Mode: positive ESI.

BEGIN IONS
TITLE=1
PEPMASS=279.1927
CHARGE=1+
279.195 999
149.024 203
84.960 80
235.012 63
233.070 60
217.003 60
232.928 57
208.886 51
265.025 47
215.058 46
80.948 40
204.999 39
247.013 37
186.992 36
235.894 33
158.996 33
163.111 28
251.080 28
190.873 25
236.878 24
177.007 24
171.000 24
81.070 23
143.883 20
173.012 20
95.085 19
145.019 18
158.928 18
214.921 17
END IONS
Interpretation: Ion formula probably C15H28NaO3+. This ion alone may not settle the call. The spectrum may be mixed. Retention 802 s. Energy setting: 32.

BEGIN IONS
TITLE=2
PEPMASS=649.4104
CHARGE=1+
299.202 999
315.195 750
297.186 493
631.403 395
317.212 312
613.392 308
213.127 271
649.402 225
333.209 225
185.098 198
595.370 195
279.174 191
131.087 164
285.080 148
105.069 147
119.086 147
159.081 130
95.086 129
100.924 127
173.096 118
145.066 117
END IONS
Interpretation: Ion formula probably C40H57O7+. A better scan would help confirm this. Retention 803 s. Energy setting: 32.

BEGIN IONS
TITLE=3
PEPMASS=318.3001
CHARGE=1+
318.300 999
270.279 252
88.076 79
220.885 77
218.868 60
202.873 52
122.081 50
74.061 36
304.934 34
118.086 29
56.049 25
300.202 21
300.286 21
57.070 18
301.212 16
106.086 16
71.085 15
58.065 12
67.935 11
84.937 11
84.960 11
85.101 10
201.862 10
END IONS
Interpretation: C18H40NO3+; most likely C18H39NO3 as [M+H]+. No structure assigned. Confidence 0.80. The spectrum may be mixed. Retention 802 s. Energy setting: 32.
Peak formulas, by exact mass: 56.049: C3H6N+ | 57.070: C4H9+ | 58.065: C3H8N+ | 71.085: C5H11+ | 74.061: C3H8NO+ | 85.101: C6H13+ | 88.076: C4H10NO+ | 106.086: C4H12NO2+ | 118.086: C5H12NO2+ | 122.081: C4H12NO3+ | 270.279: C17H36NO+ (CH4O2 lost) | 318.300: precursor
Ranked candidates for C18H39NO3 [M+H]+: N,N-bis(2-hydroxyethyl)tetradecan-1-amine oxide, CCCCCCCCCCCCCC[N+]([O-])(CCO)CCO (43%) | something else (57%)

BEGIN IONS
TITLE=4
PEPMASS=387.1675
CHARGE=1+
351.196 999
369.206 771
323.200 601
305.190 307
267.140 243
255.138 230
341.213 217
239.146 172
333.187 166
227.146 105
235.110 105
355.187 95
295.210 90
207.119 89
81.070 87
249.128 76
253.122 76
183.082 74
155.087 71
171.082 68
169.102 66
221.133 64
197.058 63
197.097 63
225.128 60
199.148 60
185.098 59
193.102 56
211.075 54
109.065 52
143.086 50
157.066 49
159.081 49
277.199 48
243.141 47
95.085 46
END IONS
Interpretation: By mass alone: 169.102 C13H13+, 109.065 C7H9O+, 81.070 C6H9+. The spectrum may be mixed. Retention 800 s. Energy setting: 32.

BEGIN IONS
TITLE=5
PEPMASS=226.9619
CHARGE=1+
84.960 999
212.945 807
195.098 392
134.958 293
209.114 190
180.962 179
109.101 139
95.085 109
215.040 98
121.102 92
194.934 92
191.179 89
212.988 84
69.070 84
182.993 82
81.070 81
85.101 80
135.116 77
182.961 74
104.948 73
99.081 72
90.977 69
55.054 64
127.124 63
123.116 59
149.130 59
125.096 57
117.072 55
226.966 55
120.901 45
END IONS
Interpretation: No confident match or formula. The spectrum may be mixed. Retention 804 s. Energy setting: 32.

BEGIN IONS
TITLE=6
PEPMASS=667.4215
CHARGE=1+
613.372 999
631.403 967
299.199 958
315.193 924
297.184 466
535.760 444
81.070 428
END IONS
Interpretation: Ion formula probably C40H59O8+. A better scan would help confirm this. Retention 804 s. Energy setting: 32.

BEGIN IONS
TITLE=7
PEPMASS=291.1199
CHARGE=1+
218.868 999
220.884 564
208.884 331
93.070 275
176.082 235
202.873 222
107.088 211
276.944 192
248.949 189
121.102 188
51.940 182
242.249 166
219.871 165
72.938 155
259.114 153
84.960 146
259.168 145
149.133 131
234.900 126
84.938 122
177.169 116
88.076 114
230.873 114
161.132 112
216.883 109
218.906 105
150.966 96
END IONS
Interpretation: Ion formula probably C14H20NaO5+. This ion alone may not settle the call. The spectrum may be mixed. Retention 800 s. Energy setting: 32.

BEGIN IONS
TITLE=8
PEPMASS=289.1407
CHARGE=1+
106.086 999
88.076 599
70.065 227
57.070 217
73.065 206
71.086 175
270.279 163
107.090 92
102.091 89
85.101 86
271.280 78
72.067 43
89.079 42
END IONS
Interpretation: By mass alone: 106.086 C4H12NO2+, 102.091 C5H12NO+, 88.076 C4H10NO+, 85.101 C6H13+, 73.065 C4H9O+, 71.086 C5H11+, 70.065 C4H8N+, 57.070 C4H9+. Commonly read as 70.065 (proline immonium), though other structures fit. The spectrum may be mixed. Retention 801 s. Energy setting: 32.

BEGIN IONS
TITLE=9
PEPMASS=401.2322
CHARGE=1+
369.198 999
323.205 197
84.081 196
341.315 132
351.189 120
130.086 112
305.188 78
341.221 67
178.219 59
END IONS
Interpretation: By mass alone: 130.086 C6H12NO2+, 84.081 C5H10N+. Commonly read as 84.081 (lysine or pipecolate immonium), though other structures fit. Retention 800 s. Energy setting: 32.

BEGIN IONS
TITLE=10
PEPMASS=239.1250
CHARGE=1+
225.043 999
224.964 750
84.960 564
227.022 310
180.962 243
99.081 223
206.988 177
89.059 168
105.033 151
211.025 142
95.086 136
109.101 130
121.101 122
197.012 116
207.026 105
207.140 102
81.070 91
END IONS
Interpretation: Likely metal adduct ion. Confidence 0.93. The spectrum may be mixed. Retention 802 s. Energy setting: 32.

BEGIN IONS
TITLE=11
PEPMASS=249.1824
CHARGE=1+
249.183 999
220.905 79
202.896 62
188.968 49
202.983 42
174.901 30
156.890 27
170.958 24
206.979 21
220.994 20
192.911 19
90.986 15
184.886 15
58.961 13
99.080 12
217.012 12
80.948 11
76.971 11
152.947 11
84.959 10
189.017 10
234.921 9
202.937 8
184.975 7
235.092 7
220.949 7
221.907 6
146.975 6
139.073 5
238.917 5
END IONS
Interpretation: Ion formula probably C14H26NaO2+. This ion alone may not settle the call. Retention 803 s. Energy setting: 32.

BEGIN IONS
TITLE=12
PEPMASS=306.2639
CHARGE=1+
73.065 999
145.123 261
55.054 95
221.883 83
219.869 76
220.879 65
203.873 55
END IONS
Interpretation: Ion formula probably C16H36NO4+. This ion alone may not settle the call. Confidence 0.82. Retention 801 s. Energy setting: 32.
Peak formulas, by exact mass: 55.054: C4H7+ | 73.065: C4H9O+ | 145.123: C8H17O2+

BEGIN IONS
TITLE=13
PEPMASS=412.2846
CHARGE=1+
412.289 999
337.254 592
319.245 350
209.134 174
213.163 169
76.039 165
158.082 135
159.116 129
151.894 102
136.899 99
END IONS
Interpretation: Mass differences fit C2H5NO2 to 337.254. By mass alone: 158.082 C7H12NO3+, 76.039 C2H6NO2+. Retention 804 s. Energy setting: 32.

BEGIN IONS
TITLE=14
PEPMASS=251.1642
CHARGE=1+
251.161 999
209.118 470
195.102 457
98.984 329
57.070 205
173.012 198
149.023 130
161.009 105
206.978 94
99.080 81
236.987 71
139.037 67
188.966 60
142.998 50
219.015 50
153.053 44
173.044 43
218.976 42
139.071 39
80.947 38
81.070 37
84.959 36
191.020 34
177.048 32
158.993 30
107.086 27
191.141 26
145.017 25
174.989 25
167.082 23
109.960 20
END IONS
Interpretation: Mass differences fit C3H6 to 209.118, C4H8 to 195.102. By mass alone: 107.086 C8H11+, 81.070 C6H9+, 57.070 C4H9+. The spectrum may be mixed. Retention 799 s. Energy setting: 32.

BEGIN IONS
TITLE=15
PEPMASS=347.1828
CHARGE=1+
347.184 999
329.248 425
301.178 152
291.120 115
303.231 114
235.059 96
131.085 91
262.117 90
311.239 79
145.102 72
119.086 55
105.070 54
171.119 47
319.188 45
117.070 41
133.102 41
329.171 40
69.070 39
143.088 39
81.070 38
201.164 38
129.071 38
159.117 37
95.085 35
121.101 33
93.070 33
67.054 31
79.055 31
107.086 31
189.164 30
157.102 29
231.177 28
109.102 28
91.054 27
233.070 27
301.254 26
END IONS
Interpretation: Mass differences fit CH2O2 to 301.178. By mass alone: 159.117 C12H15+, 131.085 C10H11+, 121.101 C9H13+, 119.086 C9H11+, 117.070 C9H9+, 109.102 C8H13+, 107.086 C8H11+, 105.070 C8H9+, 95.085 C7H11+, 93.070 C7H9+, 91.054 C7H7+, 81.070 C6H9+, 79.055 C6H7+, 69.070 C5H9+, 67.054 C5H7+. The spectrum may be mixed. Retention 800 s. Energy setting: 32.

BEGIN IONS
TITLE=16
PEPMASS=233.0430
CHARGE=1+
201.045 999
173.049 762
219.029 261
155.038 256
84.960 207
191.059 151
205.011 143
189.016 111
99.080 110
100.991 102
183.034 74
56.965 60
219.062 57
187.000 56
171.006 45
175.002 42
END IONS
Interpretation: Unknown. The spectrum may be mixed. Retention 802 s. Energy setting: 32.

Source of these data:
Organism or sample type: Homo sapiens
MS platform: Thermo Q Exactive HF-X Orbitrap
This injection: material: seminal plasma; clinical group: normal semen quality; birth outcome: Live birth; seminal quality: NSQ
Data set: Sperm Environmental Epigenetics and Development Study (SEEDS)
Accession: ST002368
